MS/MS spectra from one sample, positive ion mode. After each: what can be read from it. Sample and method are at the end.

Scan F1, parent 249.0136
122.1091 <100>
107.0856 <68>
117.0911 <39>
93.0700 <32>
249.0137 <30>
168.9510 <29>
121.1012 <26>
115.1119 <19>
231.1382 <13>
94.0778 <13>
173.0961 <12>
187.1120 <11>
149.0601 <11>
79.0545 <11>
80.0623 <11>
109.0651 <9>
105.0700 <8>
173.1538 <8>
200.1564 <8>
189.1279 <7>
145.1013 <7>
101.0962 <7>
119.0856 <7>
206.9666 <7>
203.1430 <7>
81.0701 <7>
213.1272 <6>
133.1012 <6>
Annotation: No confident match or formula. Retention 8.1 min.

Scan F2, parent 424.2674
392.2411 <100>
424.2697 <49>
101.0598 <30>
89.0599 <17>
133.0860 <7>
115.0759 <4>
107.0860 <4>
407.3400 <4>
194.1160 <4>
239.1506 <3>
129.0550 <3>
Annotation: Tentative composition C21H39NNaO6+. Confidence 0.64. Retention 8.4 min.
Annotated peaks: 424.2697 precursor | 392.2411 C20H35NNaO5+ (loss of CH4O) | 115.0759 C6H11O2+ | 107.0860 C8H11+ | 101.0598 C5H9O2+

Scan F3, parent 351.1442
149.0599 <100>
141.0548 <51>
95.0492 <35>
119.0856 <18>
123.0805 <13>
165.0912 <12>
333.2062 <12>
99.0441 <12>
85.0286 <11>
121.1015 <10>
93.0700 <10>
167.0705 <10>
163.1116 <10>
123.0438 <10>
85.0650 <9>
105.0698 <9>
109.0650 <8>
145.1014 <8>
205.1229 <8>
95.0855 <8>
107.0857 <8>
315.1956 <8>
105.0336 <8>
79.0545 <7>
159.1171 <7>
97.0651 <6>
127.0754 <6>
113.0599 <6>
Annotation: Ion C18H23O7+, likely [M+H]+ of C18H22O7; structure open. Confidence 0.84. Retention 8.5 min.
Annotated peaks: 205.1229 C13H17O2+ | 167.0705 C9H11O3+ | 165.0912 C10H13O2+ | 163.1116 C11H15O+ | 159.1171 C12H15+ | 149.0599 C9H9O2+ | 145.1014 C11H13+ | 141.0548 C7H9O3+ | 127.0754 C7H11O2+ | 123.0805 C8H11O+ | 123.0438 C7H7O2+ | 121.1015 C9H13+ | 119.0856 C9H11+ | 113.0599 C6H9O2+ | 109.0650 C7H9O+ | 107.0857 C8H11+ | 105.0698 C8H9+ | 105.0336 C7H5O+ | 99.0441 C5H7O2+ | 97.0651 C6H9O+ | 95.0855 C7H11+ | 95.0492 C6H7O+ | 93.0700 C7H9+ | 85.0650 C5H9O+ | 85.0286 C4H5O2+ | 79.0545 C6H7+

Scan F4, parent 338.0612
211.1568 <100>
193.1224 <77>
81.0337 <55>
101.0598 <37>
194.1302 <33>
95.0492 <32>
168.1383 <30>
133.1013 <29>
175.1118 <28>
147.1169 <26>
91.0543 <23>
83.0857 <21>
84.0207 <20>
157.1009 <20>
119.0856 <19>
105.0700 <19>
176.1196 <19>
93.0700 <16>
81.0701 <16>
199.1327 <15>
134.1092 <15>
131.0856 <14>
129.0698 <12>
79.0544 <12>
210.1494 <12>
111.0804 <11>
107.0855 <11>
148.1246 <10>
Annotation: Small ions: 133.1013 C10H13+, 131.0856 C10H11+, 129.0698 C10H9+, 119.0856 C9H11+, 111.0804 C7H11O+, 107.0855 C8H11+, 105.0700 C8H9+, 101.0598 C5H9O2+, 95.0492 C6H7O+, 93.0700 C7H9+, 91.0543 C7H7+, 83.0857 C6H11+, 81.0701 C6H9+, 81.0337 C5H5O+, 79.0544 C6H7+. Retention 8.1 min.

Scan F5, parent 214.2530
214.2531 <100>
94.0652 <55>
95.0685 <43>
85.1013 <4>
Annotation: Composition C14H32N+; not identified further. Retention 8.4 min.

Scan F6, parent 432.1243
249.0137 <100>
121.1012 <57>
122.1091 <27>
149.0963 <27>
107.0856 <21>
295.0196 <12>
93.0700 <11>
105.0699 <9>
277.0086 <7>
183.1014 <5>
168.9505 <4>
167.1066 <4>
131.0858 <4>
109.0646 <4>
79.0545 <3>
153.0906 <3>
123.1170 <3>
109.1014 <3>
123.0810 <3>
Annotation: Small ions: 149.0963 C10H13O+, 121.1012 C9H13+, 107.0856 C8H11+, 105.0699 C8H9+, 93.0700 C7H9+. Retention 8.1 min.

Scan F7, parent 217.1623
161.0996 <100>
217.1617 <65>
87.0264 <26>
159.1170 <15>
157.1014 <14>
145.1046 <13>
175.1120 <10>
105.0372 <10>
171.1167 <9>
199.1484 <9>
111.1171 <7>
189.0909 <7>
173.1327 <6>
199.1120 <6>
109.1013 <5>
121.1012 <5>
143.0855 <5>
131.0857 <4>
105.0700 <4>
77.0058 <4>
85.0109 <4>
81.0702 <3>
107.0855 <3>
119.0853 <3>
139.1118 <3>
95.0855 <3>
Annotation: Tentative composition C12H25OS+. The call may need more than this one scan. Confidence 0.80. Retention 8.2 min.
Annotated peaks: 217.1617 precursor | 161.0996 C8H17OS+ (loss of C4H8) | 145.1046 C8H17S+ (loss of C4H8O) | 121.1012 C9H13+ (loss of C3H12OS) | 111.1171 C8H15+ | 109.1013 C8H13+ | 105.0372 C4H9OS+ | 87.0264 C4H7S+

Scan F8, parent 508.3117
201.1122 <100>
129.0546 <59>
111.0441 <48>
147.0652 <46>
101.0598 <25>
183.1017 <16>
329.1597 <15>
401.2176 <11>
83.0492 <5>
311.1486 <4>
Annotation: Likely O=C(CCCCC(=O)OCCCCOC(=O)CCCCC(=O)OCCCCO)OCCCCO (C24H42O10, [M+NH4]+). Likely class: Carboxylic acids and derivatives. Confidence 0.78. Retention 8.2 min.
Chance of each structure for C24H42O10 [M+NH4]+: O=C(CCCCC(=O)OCCCCOC(=O)CCCCC(=O)OCCCCO)OCCCCO, p=0.78 | something else, p=0.22
Annotated peaks: 201.1122 C10H17O4+ (piece *C(=O)CCCCC(=O)OCCCCO) | 183.1017 C10H15O3+ | 147.0652 C6H11O4+ | 129.0546 C6H9O3+ | 111.0441 C6H7O2+ | 101.0598 C5H9O2+ | 83.0492 C5H7O+

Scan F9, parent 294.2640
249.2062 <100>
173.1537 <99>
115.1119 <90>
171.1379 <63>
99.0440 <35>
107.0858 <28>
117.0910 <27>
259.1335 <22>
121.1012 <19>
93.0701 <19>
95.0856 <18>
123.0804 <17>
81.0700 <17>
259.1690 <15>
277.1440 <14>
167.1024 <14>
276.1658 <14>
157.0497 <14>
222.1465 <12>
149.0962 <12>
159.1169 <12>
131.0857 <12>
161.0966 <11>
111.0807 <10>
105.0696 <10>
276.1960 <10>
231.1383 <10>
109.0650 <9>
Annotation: Ion C15H36NO4+, likely [M+NH4]+ of C15H32O4; structure open. Confidence 0.87. Retention 8.3 min.
Annotated peaks: 249.2062 C13H29O4+ (loss of C2H7N) | 123.0804 C8H11O+ | 121.1012 C9H13+ | 117.0910 C6H13O2+ | 115.1119 C7H15O+ | 111.0807 C7H11O+ | 109.0650 C7H9O+ | 107.0858 C8H11+ | 105.0696 C8H9+ | 99.0440 C5H7O2+ | 95.0856 C7H11+ | 93.0701 C7H9+ | 81.0700 C6H9+

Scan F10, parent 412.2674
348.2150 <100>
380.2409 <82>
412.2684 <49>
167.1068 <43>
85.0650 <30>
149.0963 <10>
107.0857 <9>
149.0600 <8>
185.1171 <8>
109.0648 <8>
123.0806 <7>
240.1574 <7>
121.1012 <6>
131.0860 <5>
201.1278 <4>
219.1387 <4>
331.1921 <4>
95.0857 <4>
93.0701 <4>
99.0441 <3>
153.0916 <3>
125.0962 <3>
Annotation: Tentative composition C20H39NNaO6+. Another ion of the same compound would help confirm this. Confidence 0.56. Retention 8.3 min.
Annotated peaks: 412.2684 precursor | 380.2409 C19H35NNaO5+ (loss of CH4O) | 240.1574 C11H23NNaO3+ | 201.1278 C14H17O+ | 185.1171 C10H17O3+ | 167.1068 C10H15O2+ | 149.0963 C10H13O+ | 149.0600 C9H9O2+ | 131.0860 C10H11+ | 123.0806 C8H11O+ | 121.1012 C9H13+ | 109.0648 C7H9O+ | 107.0857 C8H11+ | 85.0650 C5H9O+

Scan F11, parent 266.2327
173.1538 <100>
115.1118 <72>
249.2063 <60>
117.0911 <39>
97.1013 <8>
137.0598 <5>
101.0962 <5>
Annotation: Likely Tri(propylene glycol) butyl ether, CCCCOCC(C)OCC(C)OCC(C)O (C13H28O4, [M+NH4]+). Likely class: Organooxygen compounds. Confidence 0.71. Retention 8.2 min.
Chance of each structure for C13H28O4 [M+NH4]+: Tri(propylene glycol) butyl ether, CCCCOCC(C)OCC(C)OCC(C)O, p=0.71 | 3-[3-(3-butoxypropoxy)propoxy]propan-1-ol, CCCCOCCCOCCCOCCCO, p=0.08 | something else, p=0.21
Annotated peaks: 249.2063 C13H29O4+ (loss of NH3) | 173.1538 C10H21O2+ (piece *C(C)COC(C)COCCCC) | 117.0911 C6H13O2+ (piece *CC(C)OCC(C)O) | 115.1118 C7H15O+ (piece *C(C)COCCCC) | 101.0962 C6H13O+ | 97.1013 C7H13+

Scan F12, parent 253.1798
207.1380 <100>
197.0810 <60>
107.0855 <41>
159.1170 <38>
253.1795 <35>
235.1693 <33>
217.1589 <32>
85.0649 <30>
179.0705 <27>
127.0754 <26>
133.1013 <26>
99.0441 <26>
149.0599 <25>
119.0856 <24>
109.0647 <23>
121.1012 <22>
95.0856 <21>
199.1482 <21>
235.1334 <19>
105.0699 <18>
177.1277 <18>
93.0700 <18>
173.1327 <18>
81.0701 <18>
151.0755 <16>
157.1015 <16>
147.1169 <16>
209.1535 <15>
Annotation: Ion C15H25O3+, likely [M+H]+ of C15H24O3; structure open. Confidence 0.82. Retention 8.0 min.
Annotated peaks: 253.1795 precursor | 235.1693 C15H23O2+ (loss of H2O) | 217.1589 C15H21O+ (loss of 2 H2O) | 209.1535 C13H21O2+ (loss of C2H4O) | 207.1380 C13H19O2+ (loss of C2H6O) | 199.1482 C15H19+ (loss of 3 H2O) | 177.1277 C12H17O+ (loss of C3H8O2) | 173.1327 C13H17+ (loss of C2H8O3) | 159.1170 C12H15+ (loss of C3H10O3) | 157.1015 C12H13+ (loss of C3H12O3) | 151.0755 C9H11O2+ | 147.1169 C11H15+ | 133.1013 C10H13+ | 127.0754 C7H11O2+ | 121.1012 C9H13+ | 119.0856 C9H11+ | 109.0647 C7H9O+ | 107.0855 C8H11+ | 105.0699 C8H9+ | 99.0441 C5H7O2+ | 95.0856 C7H11+ | 93.0700 C7H9+ | 85.0649 C5H9O+ | 81.0701 C6H9+

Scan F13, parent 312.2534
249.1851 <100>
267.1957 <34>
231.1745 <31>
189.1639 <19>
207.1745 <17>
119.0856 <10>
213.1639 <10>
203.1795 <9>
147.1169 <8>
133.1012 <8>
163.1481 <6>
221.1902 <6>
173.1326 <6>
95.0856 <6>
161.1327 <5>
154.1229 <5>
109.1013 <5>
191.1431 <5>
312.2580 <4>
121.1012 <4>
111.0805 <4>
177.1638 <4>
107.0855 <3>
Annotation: Ion C18H34NO3+, likely [M+NH4]+ of C18H30O3; structure open. Confidence 0.88. Retention 8.3 min.
Annotated peaks: 267.1957 C16H27O3+ (loss of C2H7N) | 249.1851 C16H25O2+ (loss of C2H9NO) | 231.1745 C16H23O+ (loss of C2H11NO2) | 221.1902 C15H25O+ (loss of C3H9NO2) | 213.1639 C16H21+ (loss of C2H13NO3) | 207.1745 C14H23O+ | 203.1795 C15H23+ | 163.1481 C12H19+ | 161.1327 C12H17+ | 154.1229 C9H16NO+ | 147.1169 C11H15+ | 133.1012 C10H13+ | 119.0856 C9H11+ | 109.1013 C8H13+ | 95.0856 C7H11+

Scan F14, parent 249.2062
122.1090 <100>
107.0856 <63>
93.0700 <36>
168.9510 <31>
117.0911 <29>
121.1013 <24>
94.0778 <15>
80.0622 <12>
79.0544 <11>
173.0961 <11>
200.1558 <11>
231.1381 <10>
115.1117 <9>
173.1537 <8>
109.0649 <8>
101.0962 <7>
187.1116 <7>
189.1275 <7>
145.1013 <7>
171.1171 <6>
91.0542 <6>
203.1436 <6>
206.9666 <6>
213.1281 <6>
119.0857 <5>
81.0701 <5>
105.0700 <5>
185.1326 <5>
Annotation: Tentative composition C13H29O4+. Confidence 0.52. Retention 8.1 min.
Annotated peaks: 173.1537 C10H21O2+ (loss of C3H8O2) | 121.1013 C9H13+ | 119.0857 C9H11+ | 117.0911 C6H13O2+ | 115.1117 C7H15O+ | 109.0649 C7H9O+ | 107.0856 C8H11+ | 105.0700 C8H9+ | 101.0962 C6H13O+ | 93.0700 C7H9+ | 91.0542 C7H7+ | 81.0701 C6H9+ | 79.0544 C6H7+

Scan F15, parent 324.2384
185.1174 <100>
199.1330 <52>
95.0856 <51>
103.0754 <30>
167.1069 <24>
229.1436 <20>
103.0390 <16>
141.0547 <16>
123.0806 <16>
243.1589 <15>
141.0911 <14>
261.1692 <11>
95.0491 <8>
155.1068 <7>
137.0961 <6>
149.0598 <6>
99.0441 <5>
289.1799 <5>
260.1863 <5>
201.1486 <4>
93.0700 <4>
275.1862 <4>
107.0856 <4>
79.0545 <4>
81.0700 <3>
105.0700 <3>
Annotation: Ion C15H34NO6+, likely [M+NH4]+ of C15H30O6; structure open. Confidence 0.90. Retention 8.5 min.
Annotated peaks: 261.1692 C13H25O5+ (loss of C2H9NO) | 260.1863 C13H26NO4+ (loss of C2H8O2) | 243.1589 C13H23O4+ (loss of C2H11NO2) | 229.1436 C12H21O4+ (loss of C3H13NO2) | 167.1069 C10H15O2+ | 155.1068 C9H15O2+ | 149.0598 C9H9O2+ | 141.0911 C8H13O2+ | 141.0547 C7H9O3+ | 137.0961 C9H13O+ | 123.0806 C8H11O+ | 103.0754 C5H11O2+ | 103.0390 C4H7O3+ | 99.0441 C5H7O2+ | 95.0856 C7H11+ | 95.0491 C6H7O+ | 93.0700 C7H9+

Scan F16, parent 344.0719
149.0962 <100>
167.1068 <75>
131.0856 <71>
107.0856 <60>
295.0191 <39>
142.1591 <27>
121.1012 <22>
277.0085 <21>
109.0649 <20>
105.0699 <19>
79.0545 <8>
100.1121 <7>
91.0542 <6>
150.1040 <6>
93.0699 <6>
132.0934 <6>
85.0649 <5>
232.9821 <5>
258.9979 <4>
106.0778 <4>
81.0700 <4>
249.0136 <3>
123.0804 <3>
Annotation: Small ions: 142.1591 C9H20N+, 131.0856 C10H11+, 121.1012 C9H13+, 109.0649 C7H9O+, 107.0856 C8H11+, 105.0699 C8H9+, 100.1121 C6H14N+, 93.0699 C7H9+, 91.0542 C7H7+, 85.0649 C5H9O+, 79.0545 C6H7+. Ranked ion formulas (unconfirmed): C15H19ClNO4S+ (score 0.11, explains 94%). Retention 8.2 min.

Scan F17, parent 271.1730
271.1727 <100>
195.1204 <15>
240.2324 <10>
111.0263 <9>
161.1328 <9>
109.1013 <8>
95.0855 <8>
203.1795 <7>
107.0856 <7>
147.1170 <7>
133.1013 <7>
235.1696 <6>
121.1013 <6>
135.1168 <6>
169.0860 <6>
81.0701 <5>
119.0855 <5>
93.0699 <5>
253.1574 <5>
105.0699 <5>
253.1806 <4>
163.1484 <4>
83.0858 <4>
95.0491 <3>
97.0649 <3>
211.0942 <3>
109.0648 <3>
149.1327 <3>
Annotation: Ion C15H27O2S+, likely [M+H]+ of C15H26O2S; structure open. This scan alone may not settle the call. Confidence 0.80. Retention 8.4 min.
Annotated peaks: 271.1727 precursor | 235.1696 C15H23O2+ (loss of H4S) | 203.1795 C15H23+ (loss of H4O2S) | 195.1204 C12H19S+ (loss of C3H8O2) | 163.1484 C12H19+ | 161.1328 C12H17+ | 149.1327 C11H17+ | 147.1170 C11H15+ | 135.1168 C10H15+ | 133.1013 C10H13+ | 121.1013 C9H13+ | 119.0855 C9H11+ | 111.0263 C6H7S+ | 109.1013 C8H13+ | 109.0648 C7H9O+ | 107.0856 C8H11+ | 105.0699 C8H9+ | 97.0649 C6H9O+ | 95.0855 C7H11+ | 95.0491 C6H7O+ | 93.0699 C7H9+ | 83.0858 C6H11+ | 81.0701 C6H9+

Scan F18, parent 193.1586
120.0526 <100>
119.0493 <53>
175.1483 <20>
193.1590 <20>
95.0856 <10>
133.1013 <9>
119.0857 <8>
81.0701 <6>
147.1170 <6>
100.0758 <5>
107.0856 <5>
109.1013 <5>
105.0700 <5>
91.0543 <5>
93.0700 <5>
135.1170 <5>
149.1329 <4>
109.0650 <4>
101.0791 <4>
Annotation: Composition C13H21O+; not identified further. Possibly formed in the source. Retention 8.3 min.

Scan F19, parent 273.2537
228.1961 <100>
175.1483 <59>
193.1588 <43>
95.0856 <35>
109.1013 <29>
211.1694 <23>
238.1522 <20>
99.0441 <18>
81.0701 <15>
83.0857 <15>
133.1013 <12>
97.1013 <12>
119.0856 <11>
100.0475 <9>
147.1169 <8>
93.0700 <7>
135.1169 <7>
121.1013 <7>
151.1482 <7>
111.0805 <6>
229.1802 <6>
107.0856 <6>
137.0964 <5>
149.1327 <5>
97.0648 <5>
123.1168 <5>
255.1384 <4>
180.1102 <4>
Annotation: Precursor loses C2H7N to 228.1961. Small ions: 151.1482 C11H19+, 109.1013 C8H13+, 97.1013 C7H13+, 95.0856 C7H11+, 83.0857 C6H11+, 81.0701 C6H9+. Ranked ion formulas (unconfirmed): C15H33N2O2+ (score 0.11, explains 66%). Retention 8.3 min.

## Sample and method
Source given for the study: environmental samples
Acquired on: Q Exactive
Study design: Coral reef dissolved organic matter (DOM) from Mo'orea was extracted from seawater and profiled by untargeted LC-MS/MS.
Setting: coral reef, Mo'orea
Material: seawater DOM (PPL extract)
Method: Q Exactive LC-MS/MS, PPL extract
Study: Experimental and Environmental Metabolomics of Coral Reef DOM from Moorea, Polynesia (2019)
